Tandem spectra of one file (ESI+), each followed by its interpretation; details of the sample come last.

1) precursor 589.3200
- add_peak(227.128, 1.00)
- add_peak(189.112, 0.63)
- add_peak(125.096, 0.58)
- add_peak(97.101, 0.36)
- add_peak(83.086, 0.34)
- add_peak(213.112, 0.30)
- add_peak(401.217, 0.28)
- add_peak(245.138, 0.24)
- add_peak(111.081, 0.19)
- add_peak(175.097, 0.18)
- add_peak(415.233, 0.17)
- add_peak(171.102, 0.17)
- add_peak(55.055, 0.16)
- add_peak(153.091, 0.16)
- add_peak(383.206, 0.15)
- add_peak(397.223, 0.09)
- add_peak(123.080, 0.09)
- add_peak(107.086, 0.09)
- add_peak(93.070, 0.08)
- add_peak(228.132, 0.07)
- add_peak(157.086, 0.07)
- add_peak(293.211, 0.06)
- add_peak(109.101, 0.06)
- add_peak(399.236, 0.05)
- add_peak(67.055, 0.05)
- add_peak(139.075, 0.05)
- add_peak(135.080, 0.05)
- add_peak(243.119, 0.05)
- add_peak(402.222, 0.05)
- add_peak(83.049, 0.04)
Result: Best ion formula, uncertain: C29H49O12+. Retention time: 3.6 min.
Annotated peaks: 55.055 C4H7+; 67.055 C5H7+; 83.049 C5H7O+; 83.086 C6H11+; 93.070 C7H9+; 97.101 C7H13+; 107.086 C8H11+; 109.101 C8H13+; 111.081 C7H11O+; 123.080 C8H11O+; 125.096 C8H13O+; 135.080 C9H11O+; 139.075 C8H11O2+; 153.091 C9H13O2+; 157.086 C8H13O3+; 171.102 C9H15O3+; 175.097 C8H15O4+; 189.112 C9H17O4+; 213.112 C11H17O4+; 227.128 C12H19O4+; 245.138 C12H21O5+; 293.211 C18H29O3+; 383.206 C20H31O7+; 397.223 C21H33O7+; 399.236 C21H35O7+; 401.217 C20H33O8+; 415.233 C21H35O8+

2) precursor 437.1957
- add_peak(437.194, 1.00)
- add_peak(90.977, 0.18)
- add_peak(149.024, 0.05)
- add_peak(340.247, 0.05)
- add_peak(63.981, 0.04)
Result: Best ion formula, uncertain: C24H30NaO6+. This scan alone may not settle the call. Retention time: 3.6 min.

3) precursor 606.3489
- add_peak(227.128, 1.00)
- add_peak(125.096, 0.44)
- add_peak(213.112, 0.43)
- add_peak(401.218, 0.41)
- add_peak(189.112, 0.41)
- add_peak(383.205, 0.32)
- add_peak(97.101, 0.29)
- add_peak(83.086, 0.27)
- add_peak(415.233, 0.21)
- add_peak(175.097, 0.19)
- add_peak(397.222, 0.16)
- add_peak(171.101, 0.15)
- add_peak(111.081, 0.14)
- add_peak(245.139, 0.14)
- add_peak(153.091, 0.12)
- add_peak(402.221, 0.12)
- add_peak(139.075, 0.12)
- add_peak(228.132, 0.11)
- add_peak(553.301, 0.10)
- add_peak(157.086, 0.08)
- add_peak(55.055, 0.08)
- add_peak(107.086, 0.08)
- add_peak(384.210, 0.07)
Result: Best ion formula, uncertain: C29H52NO12+. Retention time: 3.5 min.
Annotated peaks: 55.055 C4H7+; 83.086 C6H11+; 97.101 C7H13+; 107.086 C8H11+; 111.081 C7H11O+; 125.096 C8H13O+; 139.075 C8H11O2+; 153.091 C9H13O2+; 157.086 C8H13O3+; 171.101 C9H15O3+; 175.097 C8H15O4+; 189.112 C9H17O4+; 213.112 C11H17O4+; 227.128 C12H19O4+; 245.139 C12H21O5+; 383.205 C20H31O7+; 397.222 C21H33O7+; 401.218 C20H33O8+; 415.233 C21H35O8+; 553.301 C29H45O10+ loss of 2 H2O + NH3

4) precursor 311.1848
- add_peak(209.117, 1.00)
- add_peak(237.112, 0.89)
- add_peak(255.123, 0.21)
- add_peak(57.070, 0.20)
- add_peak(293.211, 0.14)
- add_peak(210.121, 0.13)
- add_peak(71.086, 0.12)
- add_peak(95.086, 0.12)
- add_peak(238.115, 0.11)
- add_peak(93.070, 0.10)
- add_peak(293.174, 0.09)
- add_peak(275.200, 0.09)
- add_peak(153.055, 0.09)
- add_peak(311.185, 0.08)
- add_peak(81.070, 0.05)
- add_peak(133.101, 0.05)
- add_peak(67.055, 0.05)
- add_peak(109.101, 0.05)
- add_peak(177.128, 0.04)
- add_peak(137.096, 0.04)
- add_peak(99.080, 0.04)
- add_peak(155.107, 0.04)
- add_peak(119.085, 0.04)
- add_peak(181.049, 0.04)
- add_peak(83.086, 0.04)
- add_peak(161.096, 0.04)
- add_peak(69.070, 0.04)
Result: Likely formula C17H26O5 ([M+H]+, ion C17H27O5+). Confidence 0.84. Retention time: 3.5 min.
Annotated peaks: 57.070 C4H9+; 67.055 C5H7+; 69.070 C5H9+; 71.086 C5H11+; 81.070 C6H9+; 83.086 C6H11+; 93.070 C7H9+; 95.086 C7H11+; 99.080 C6H11O+; 109.101 C8H13+; 119.085 C9H11+; 133.101 C10H13+; 137.096 C9H13O+; 153.055 C8H9O3+; 155.107 C9H15O2+; 161.096 C11H13O+; 177.128 C12H17O+; 181.049 C9H9O4+; 209.117 C12H17O3+; 237.112 C13H17O4+ loss of C4H10O; 255.123 C13H19O5+ loss of C4H8; 293.174 C17H25O4+ loss of H2O; 311.185 C17H27O5+ precursor

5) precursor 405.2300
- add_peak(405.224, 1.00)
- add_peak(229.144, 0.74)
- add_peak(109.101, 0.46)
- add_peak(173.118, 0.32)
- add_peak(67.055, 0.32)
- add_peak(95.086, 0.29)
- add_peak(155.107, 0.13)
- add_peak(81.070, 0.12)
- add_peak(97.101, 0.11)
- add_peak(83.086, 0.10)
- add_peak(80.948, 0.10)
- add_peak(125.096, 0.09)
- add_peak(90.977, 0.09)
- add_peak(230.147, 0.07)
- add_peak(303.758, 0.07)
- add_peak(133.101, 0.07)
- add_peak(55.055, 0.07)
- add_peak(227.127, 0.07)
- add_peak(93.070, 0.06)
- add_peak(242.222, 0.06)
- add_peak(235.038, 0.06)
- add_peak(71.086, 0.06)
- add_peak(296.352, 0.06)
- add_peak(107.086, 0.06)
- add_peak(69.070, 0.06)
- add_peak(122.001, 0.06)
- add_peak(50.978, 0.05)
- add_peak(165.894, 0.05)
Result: By mass alone: 155.107 C9H15O2+, 133.101 C10H13+, 125.096 C8H13O+, 109.101 C8H13+, 107.086 C8H11+, 97.101 C7H13+, 95.086 C7H11+, 93.070 C7H9+, 83.086 C6H11+, 81.070 C6H9+, 71.086 C5H11+, 69.070 C5H9+, 67.055 C5H7+, 55.055 C4H7+. Retention time: 3.5 min.

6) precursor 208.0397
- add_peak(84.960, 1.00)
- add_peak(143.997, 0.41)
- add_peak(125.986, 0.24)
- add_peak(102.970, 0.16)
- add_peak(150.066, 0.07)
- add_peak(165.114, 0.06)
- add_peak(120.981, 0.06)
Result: Probably not a sample metabolite as such: calcium adduct ion, CaC7H10N3O2+. Confidence 0.80. Retention time: 3.6 min.

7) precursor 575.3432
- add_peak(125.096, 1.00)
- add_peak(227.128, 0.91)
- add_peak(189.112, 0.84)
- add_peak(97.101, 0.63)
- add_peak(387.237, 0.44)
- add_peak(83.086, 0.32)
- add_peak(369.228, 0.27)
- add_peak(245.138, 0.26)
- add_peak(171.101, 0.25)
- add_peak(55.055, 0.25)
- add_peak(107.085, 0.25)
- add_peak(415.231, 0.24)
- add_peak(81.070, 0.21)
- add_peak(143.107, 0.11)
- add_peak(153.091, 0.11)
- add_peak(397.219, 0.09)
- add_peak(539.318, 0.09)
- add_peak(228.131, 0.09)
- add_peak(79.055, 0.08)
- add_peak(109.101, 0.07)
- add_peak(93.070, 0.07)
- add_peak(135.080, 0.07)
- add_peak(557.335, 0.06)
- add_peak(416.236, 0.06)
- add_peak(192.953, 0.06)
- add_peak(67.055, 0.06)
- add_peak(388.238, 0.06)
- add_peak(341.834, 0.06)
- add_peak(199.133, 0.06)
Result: Best ion formula, uncertain: C29H51O11+. Retention time: 3.6 min.
Annotated peaks: 55.055 C4H7+; 67.055 C5H7+; 79.055 C6H7+; 81.070 C6H9+; 83.086 C6H11+; 93.070 C7H9+; 97.101 C7H13+; 107.085 C8H11+; 109.101 C8H13+; 125.096 C8H13O+; 135.080 C9H11O+; 143.107 C8H15O2+; 153.091 C9H13O2+; 171.101 C9H15O3+; 189.112 C9H17O4+; 199.133 C11H19O3+; 227.128 C12H19O4+; 245.138 C12H21O5+; 369.228 C20H33O6+; 387.237 C20H35O7+; 415.231 C21H35O8+; 557.335 C29H49O10+ loss of H2O

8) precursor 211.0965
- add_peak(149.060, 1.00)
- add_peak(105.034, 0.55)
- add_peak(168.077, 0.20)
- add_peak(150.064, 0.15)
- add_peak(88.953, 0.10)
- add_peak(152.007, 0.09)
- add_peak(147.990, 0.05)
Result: Tentatively 2-(2-Hydroxyethoxy)ethyl benzoate, O=C(OCCOCCO)c1ccccc1 (C11H14O4, [M+H]+). Likely class: Benzene and substituted derivatives. Confidence 0.57. Retention time: 3.6 min.
Annotated peaks: 105.034 C7H5O+; 149.060 C9H9O2+ loss of C2H6O2
Chance of each structure for C11H14O4 [M+H]+: 2-(2-Hydroxyethoxy)ethyl benzoate, O=C(OCCOCCO)c1ccccc1: 0.57; not listed: 0.43

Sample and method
Instrument: Q Exactive
Method: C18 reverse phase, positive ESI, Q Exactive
Run type: blank
